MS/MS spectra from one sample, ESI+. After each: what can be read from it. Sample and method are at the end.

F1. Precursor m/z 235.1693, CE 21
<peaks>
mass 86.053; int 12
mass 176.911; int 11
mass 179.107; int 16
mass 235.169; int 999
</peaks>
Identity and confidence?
Ion formula probably C15H23O2+. Observed at 29.3 min.

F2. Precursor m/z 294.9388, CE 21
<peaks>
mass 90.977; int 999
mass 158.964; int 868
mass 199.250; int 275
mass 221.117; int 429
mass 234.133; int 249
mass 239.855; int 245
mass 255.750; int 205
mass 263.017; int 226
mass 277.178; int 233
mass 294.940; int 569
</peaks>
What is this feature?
Reads as salt cluster ion (C4O4F6Na3+). Observed at 29.3 min.

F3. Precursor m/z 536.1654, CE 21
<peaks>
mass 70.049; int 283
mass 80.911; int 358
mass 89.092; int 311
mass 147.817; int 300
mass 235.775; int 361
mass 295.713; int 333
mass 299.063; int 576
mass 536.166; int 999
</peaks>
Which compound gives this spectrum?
Likely siloxane background ion. A better scan would help confirm this. Observed at 29.4 min.

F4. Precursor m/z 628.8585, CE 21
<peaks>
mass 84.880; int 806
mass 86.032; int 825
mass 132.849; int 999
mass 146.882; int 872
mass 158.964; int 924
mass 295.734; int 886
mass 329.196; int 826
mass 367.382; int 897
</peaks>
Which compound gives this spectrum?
Likely inorganic or metal-containing ion. Observed at 29.4 min.

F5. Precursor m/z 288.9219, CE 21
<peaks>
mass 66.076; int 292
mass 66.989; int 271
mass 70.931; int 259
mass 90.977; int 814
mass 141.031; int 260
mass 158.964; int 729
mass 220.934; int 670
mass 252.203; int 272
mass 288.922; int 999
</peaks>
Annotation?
Likely inorganic or metal-containing ion. A better scan would help confirm this. Observed at 29.4 min.

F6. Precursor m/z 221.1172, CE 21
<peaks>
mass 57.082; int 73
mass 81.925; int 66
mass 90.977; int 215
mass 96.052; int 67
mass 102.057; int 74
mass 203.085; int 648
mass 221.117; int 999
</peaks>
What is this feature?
Ion formula probably C13H17O3+. May be an in-source fragment. Observed at 29.4 min.

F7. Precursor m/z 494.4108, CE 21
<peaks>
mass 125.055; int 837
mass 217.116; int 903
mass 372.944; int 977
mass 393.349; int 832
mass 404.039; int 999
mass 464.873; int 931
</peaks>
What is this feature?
Ion formula probably C30H54NO4+. What was isolated is the M+2 isotope of that ion. Observed at 29.4 min.

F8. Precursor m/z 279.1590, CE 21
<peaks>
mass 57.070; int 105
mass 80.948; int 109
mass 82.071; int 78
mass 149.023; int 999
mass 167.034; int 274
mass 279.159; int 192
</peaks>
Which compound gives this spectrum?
[M+H]+ of C16H22O4; best candidate, uncertain: MEHP, CCCCC(CC)COC(=O)c1ccccc1C(=O)O. Likely class: Benzene and substituted derivatives. Observed at 29.4 min.
Chance of each structure for C16H22O4 [M+H]+: MEHP, CCCCC(CC)COC(=O)c1ccccc1C(=O)O 66% | Octyl hydrogen phthalate, CCCCCCCCOC(=O)c1ccccc1C(=O)O 4% | none of these 30%
Fragment ions: m/z 57.070 C4H9+ | m/z 149.023 C8H5O3+ | m/z 167.034 C8H7O4+ | m/z 279.159 C16H23O4+ precursor

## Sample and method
Species: Homo sapiens; human cytomegalovirus
MS platform: Thermo Orbitrap Exploris 240
Sample: strain: primary human foreskin fibroblasts (HFF); dose: 100 ug/mL; time: 72 hours post infection; treatment: HCMV infection with phosphonoacetic acid; method: positive mode, reversed phase C18; material: cultured primary fibroblast cells
Project: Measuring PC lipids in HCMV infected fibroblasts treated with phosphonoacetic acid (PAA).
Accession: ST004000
